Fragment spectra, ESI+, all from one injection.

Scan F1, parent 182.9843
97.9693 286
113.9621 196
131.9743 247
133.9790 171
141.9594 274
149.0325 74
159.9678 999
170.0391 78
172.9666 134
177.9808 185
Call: Reads as inorganic or metal-containing ion. Estimated probability 0.80. Elutes at 1.2 min.

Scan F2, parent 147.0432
91.0540 54 C7H7+ (C2O2 lost)
97.9882 49
119.0480 142 C8H7O+ (CO lost)
121.0533 35
130.0078 56
147.0432 999 C9H7O2+ (precursor)
Call: Best ion formula, uncertain: C9H7O2+. Estimated probability 0.61. Elutes at 1.3 min.

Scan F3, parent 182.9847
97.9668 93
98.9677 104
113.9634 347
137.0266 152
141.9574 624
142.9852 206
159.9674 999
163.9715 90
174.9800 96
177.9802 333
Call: Reads as inorganic or metal-containing ion. Estimated probability 0.80. Elutes at 1.3 min.

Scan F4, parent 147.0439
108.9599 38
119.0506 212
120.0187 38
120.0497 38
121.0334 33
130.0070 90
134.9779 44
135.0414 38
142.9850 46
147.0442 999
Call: Best ion formula, uncertain: C9H7O2+. Elutes at 1.3 min.

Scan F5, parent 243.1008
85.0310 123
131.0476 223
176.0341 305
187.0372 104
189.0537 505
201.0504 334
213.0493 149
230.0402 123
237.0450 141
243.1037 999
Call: Ion formula C15H15O3+; adduct and structure open. Elutes at 1.3 min.

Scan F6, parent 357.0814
119.0476 144 C8H7O+
147.0450 999 C9H7O2+
148.0504 149
159.0390 52
229.0886 84
293.0634 56 C14H13O7+ (CH2O2 + H2O lost)
314.8833 46
335.0353 46
335.8693 48
338.8631 59
Call: Best ion formula, uncertain: C15H17O10+. This ion alone may not settle the call. Estimated probability 0.79. Elutes at 1.3 min.

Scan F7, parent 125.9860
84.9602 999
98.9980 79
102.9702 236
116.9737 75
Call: Reads as calcium adduct ion (CaC3H4NO2+). A better scan would help confirm this. Estimated probability 0.85. Elutes at 1.3 min.

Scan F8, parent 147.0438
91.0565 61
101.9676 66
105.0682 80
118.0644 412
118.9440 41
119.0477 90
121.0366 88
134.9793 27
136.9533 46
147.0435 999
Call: Ion formula C9H7O2+; adduct and structure open. A better scan would help confirm this. Elutes at 1.4 min.

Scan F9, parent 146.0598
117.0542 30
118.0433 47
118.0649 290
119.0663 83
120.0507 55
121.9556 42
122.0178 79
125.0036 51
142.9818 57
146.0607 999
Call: Ion formula C9H8NO+; adduct and structure open. Possibly formed in the source. Elutes at 1.4 min.

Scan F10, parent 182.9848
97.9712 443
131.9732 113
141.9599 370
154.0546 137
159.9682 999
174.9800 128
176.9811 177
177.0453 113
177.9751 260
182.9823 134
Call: Reads as inorganic or metal-containing ion. Estimated probability 0.80. Elutes at 1.4 min.

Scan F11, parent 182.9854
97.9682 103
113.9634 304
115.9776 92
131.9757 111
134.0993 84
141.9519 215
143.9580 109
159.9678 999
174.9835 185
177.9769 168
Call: Reads as inorganic or metal-containing ion. Estimated probability 0.80. Elutes at 1.4 min.

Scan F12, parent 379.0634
147.0430 302
148.0424 60
149.0553 43
163.0056 34
169.0245 100 C9H6NaO2+
215.0171 47
233.0262 438 C6H10NaO8+
362.2601 42
376.0575 37
379.0632 999 C15H16NaO10+ (precursor)
Call: Best ion formula, uncertain: C15H16NaO10+. Estimated probability 0.67. Elutes at 1.4 min.
Ranked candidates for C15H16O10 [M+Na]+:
  0.18 Coumaroyl + C6H9O8, O=C(C=Cc1ccc(O)cc1)OC(C(=O)O)C(O)C(O)C(O)C(=O)O
  0.82 none of these

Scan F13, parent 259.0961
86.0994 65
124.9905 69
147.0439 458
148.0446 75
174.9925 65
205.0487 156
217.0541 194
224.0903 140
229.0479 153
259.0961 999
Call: Best ion formula, uncertain: C15H15O4+. Elutes at 1.4 min.

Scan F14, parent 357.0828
89.0602 17
119.0491 163 C8H7O+
147.0437 999 C9H7O2+
148.0474 118
149.0439 16
209.9043 17
215.0264 15
257.0331 15
311.9831 16
346.1294 16
Call: C15H17O10+; most likely C15H16O10 as [M+H]+. No structure assigned. This ion alone may not settle the call. Estimated probability 0.77. Elutes at 1.4 min.

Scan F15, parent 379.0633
120.0597 43
147.0434 189 C9H7O2+
148.0474 33
169.0255 131 C9H6NaO2+
233.0269 298
267.0011 36
337.0567 43 C15H13O9+ (H3NaO lost)
360.2375 79
362.2456 107
379.0641 999 C15H16NaO10+ (precursor)
Call: [M+Na]+ of C15H16O10; a weak lead is Coumaroyl + C6H9O8, O=C(C=Cc1ccc(O)cc1)OC(C(=O)O)C(O)C(O)C(O)C(=O)O or something close to it. A better scan would help confirm this. Estimated probability 0.54. Elutes at 1.4 min.
Ranked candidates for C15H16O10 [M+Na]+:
  0.15 Coumaroyl + C6H9O8, O=C(C=Cc1ccc(O)cc1)OC(C(=O)O)C(O)C(O)C(O)C(=O)O
  0.85 none of these

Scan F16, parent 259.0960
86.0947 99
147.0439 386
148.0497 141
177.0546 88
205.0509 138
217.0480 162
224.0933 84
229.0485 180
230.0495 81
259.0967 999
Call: Mass differences fit C3H6 to 217.0480. Elutes at 1.4 min.

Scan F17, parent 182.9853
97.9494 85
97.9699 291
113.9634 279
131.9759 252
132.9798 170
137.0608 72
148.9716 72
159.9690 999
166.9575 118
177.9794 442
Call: Reads as inorganic or metal-containing ion. Estimated probability 0.80. Elutes at 1.4 min.

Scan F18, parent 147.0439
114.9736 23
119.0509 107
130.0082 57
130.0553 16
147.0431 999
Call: Ion formula C9H7O2+; adduct and structure open. A better scan would help confirm this. Elutes at 1.4 min.

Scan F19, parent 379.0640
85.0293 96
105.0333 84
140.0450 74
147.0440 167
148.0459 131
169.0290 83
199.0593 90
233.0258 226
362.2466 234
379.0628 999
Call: Best ion formula, uncertain: C15H16NaO10+. A better scan would help confirm this. Elutes at 1.4 min.

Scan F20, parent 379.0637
119.0474 31 C6H8NaO+
147.0443 264 C9H7O2+
148.0421 44
169.0271 230
170.0327 36
215.0161 35 C6H8NaO7+
233.0257 443 C6H10NaO8+
234.0293 39
362.2488 37
379.0639 999 C15H16NaO10+ (precursor)
Call: [M+Na]+ of C15H16O10; best candidate, uncertain: Coumaroyl + C6H9O8, O=C(C=Cc1ccc(O)cc1)OC(C(=O)O)C(O)C(O)C(O)C(=O)O. Estimated probability 0.61. Elutes at 1.5 min.
Ranked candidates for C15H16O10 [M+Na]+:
  0.61 Coumaroyl + C6H9O8, O=C(C=Cc1ccc(O)cc1)OC(C(=O)O)C(O)C(O)C(O)C(=O)O
  0.39 none of these

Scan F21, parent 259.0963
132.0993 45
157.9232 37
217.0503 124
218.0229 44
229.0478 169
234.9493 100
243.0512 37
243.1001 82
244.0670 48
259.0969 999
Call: Best ion formula, uncertain: C15H15O4+. Elutes at 1.5 min.

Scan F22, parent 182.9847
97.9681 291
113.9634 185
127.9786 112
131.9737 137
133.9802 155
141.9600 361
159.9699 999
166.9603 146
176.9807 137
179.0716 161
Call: Reads as inorganic or metal-containing ion. Estimated probability 0.80. Elutes at 1.5 min.

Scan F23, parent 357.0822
84.0446 14
98.9742 13
119.0489 100 C8H7O+
147.0440 999 C9H7O2+
148.0458 111
149.0519 26
274.0782 17
331.0522 13
355.0280 16
355.2831 15
Call: [M+H]+ of C15H16O10; a weak lead is Coumaroyl + C6H9O8, O=C(C=Cc1ccc(O)cc1)OC(C(=O)O)C(O)C(O)C(O)C(=O)O or something close to it. This ion alone may not settle the call. Estimated probability 0.51. Elutes at 1.5 min.

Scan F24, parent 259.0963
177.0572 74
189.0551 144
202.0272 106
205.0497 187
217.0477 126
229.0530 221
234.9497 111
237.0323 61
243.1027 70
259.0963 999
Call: C15H15O4+; most likely C15H14O4 as [M+H]+. No structure assigned. Elutes at 1.5 min.

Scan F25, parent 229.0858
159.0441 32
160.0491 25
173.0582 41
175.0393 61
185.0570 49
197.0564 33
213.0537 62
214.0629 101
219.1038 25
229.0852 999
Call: Unknown. Elutes at 1.5 min.

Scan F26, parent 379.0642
137.0555 56
147.0435 303 C9H7O2+
233.0281 511
258.0777 80
332.0729 61
334.1461 54
353.0714 61
359.0395 59
360.2365 121
379.0652 999 C15H16NaO10+ (precursor)
Call: [M+Na]+ of C15H16O10; a weak lead is Coumaroyl + C6H9O8, O=C(C=Cc1ccc(O)cc1)OC(C(=O)O)C(O)C(O)C(O)C(=O)O or something close to it. A better scan would help confirm this. Estimated probability 0.54. Elutes at 1.5 min.
Ranked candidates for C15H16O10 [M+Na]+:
  0.22 Coumaroyl + C6H9O8, O=C(C=Cc1ccc(O)cc1)OC(C(=O)O)C(O)C(O)C(O)C(=O)O
  0.78 none of these

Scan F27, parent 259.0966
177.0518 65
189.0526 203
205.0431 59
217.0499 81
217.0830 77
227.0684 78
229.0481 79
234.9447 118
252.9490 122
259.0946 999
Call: Ion formula C15H15O4+; adduct and structure open. Elutes at 1.5 min.

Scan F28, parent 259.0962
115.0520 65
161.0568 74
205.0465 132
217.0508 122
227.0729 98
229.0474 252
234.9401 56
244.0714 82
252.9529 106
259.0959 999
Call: Ion formula C15H15O4+; adduct and structure open. Elutes at 1.6 min.

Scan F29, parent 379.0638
119.0509 35
147.0433 167 C9H7O2+
148.0480 44
169.0267 93
215.0204 43 C8H7O7+
218.0802 45
218.1136 47
233.0262 327 C6H10NaO8+
235.0282 23
379.0631 999 C15H16NaO10+ (precursor)
Call: [M+Na]+ of C15H16O10; best candidate, uncertain: Coumaroyl + C6H9O8, O=C(C=Cc1ccc(O)cc1)OC(C(=O)O)C(O)C(O)C(O)C(=O)O. Estimated probability 0.62. Elutes at 1.6 min.
Ranked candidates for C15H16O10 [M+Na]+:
  0.62 Coumaroyl + C6H9O8, O=C(C=Cc1ccc(O)cc1)OC(C(=O)O)C(O)C(O)C(O)C(=O)O
  0.38 none of these

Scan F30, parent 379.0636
119.0511 31
147.0438 260 C9H7O2+
148.0455 75
169.0251 60 C9H6NaO2+
187.0276 19
215.0112 30
233.0271 359
234.0305 42
238.0498 18
379.0640 999 C15H16NaO10+ (precursor)
Call: [M+Na]+ of C15H16O10; best candidate, uncertain: Coumaroyl + C6H9O8, O=C(C=Cc1ccc(O)cc1)OC(C(=O)O)C(O)C(O)C(O)C(=O)O. Estimated probability 0.62. Elutes at 1.6 min.
Ranked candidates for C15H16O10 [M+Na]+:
  0.62 Coumaroyl + C6H9O8, O=C(C=Cc1ccc(O)cc1)OC(C(=O)O)C(O)C(O)C(O)C(=O)O
  0.38 none of these

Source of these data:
Species: Citrus sinensis
Instrument: maXis 4G
Preparation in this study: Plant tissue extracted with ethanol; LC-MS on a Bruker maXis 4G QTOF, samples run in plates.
Genotype: rootstock: Sour Orange
Material: Roots
Health: Sick
Hlb disease rating: 3
Strain: Parson Brown
Data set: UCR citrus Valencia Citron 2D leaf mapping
